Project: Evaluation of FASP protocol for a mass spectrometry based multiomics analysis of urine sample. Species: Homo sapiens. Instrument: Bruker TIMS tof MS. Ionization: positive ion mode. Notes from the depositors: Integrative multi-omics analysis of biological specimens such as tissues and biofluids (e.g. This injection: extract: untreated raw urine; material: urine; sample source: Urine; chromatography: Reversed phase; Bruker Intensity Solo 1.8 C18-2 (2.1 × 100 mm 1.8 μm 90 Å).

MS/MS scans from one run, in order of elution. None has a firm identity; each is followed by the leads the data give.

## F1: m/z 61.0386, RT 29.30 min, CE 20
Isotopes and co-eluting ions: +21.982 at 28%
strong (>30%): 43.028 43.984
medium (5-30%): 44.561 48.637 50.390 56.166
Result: Best ion formula, uncertain: CH5N2O+. This scan alone may not settle the call. Much of the strong signal is not assigned to this ion.

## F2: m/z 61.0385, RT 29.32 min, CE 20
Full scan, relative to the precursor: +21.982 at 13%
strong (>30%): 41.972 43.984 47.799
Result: Best ion formula, uncertain: CH5N2O+. This scan alone may not settle the call. Much of the strong signal is not assigned to this ion.

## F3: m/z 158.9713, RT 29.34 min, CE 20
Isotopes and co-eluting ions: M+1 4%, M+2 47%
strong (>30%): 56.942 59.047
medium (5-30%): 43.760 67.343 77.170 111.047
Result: Reads as inorganic or metal-containing ion. This scan alone may not settle the call.

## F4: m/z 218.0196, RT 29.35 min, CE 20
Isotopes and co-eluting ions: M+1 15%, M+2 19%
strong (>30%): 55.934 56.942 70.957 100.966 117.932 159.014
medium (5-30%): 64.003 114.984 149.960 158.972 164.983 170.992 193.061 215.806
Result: Reads as inorganic or metal-containing ion.

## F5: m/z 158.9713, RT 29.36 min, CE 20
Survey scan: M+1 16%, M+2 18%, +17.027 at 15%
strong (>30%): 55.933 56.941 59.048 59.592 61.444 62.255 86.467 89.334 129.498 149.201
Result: Reads as inorganic or metal-containing ion. This scan alone may not settle the call.

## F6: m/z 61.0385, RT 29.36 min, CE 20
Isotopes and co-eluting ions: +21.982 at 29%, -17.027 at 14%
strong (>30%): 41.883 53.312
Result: Best ion formula, uncertain: CH5N2O+. This scan alone may not settle the call. Much of the strong signal is not assigned to this ion.

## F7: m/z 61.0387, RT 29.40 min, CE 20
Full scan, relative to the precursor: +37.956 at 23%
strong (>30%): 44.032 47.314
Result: Best ion formula, uncertain: CH5N2O+. This scan alone may not settle the call.

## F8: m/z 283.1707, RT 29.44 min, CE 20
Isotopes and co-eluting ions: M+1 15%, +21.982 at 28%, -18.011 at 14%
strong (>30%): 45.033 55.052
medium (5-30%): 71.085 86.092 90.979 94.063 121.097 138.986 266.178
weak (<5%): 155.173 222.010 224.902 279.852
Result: Fragments with one fitting formula: 71.085 C5H11+, 55.052 C4H7+, 45.033 C2H5O+. Formula candidates: C16H27O2S+ (47% of fragment height). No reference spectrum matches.
